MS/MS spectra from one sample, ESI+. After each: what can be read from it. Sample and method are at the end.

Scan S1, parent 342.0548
122.071   98 [C6H8N3+]
126.102   15 [C6H12N3+]
154.097   50 [C7H12N3O+]
171.124   41 [C7H15N4O+]
171.939   17 [C5H3BrNO+]
173.092   17
197.103   21 [C8H13N4O2+]
310.030   29 [C11H13BrN5O+ loss of CH4O]
312.027   27
342.056   100 [precursor]
Which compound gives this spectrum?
Best ion formula, uncertain: C12H17BrN5O2+. This scan alone may not settle the call. Confidence 0.57. RT = 4.8 min

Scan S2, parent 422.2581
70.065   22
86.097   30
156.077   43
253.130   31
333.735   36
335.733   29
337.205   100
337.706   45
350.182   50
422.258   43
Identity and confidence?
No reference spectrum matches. No confident formula. Low-mass fragments fit 86.097 C5H12N+, 70.065 C4H8N+. RT = 5.2 min

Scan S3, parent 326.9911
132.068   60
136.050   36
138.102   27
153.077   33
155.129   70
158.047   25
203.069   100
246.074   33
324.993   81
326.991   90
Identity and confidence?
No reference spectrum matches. No confident formula. RT = 4.8 min

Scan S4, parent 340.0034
82.029   11 [C4H4NO+]
109.040   5 [C5H5N2O+]
124.051   31 [C5H6N3O+]
136.050   7 [C6H6N3O+]
151.060   7 [C6H7N4O+]
152.046   100 [C6H6N3O2+]
169.071   7 [C6H9N4O2+]
171.939   7 [C5H3BrNO+]
173.938   6
Which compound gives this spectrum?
Likely formula C11H10BrN5O3 ([M+H]+, ion C11H11BrN5O3+). Confidence 0.89. RT = 3.9 min

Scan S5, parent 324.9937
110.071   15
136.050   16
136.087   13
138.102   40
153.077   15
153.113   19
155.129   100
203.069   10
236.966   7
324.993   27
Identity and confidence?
Best ion formula, uncertain: C11H10BrN4O3+. This scan alone may not settle the call. Much of the strong signal is not assigned to this ion. RT = 5.0 min

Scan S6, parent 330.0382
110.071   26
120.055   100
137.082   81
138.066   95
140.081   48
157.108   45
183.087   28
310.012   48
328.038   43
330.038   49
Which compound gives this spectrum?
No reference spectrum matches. No confident formula. RT = 4.5 min

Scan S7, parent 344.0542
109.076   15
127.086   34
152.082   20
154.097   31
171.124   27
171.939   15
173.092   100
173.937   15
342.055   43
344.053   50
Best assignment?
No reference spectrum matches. No confident formula. Low-mass fragments fit 109.076 C6H9N2+. RT = 5.0 min

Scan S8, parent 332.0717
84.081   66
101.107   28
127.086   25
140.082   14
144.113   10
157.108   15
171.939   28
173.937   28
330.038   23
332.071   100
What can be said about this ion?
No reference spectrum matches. No confident formula. Low-mass fragments fit 101.107 C5H13N2+, 84.081 C5H10N+. RT = 4.2 min

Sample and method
Sample origin: Axinella (sponge)
Preparation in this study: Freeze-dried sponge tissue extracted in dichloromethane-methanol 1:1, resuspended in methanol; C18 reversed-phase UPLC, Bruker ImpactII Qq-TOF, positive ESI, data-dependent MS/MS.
Extract: dichloromethane-methanol (1:1)
Material: frozen sponge tissue
Setting: Solomon Islands
Method: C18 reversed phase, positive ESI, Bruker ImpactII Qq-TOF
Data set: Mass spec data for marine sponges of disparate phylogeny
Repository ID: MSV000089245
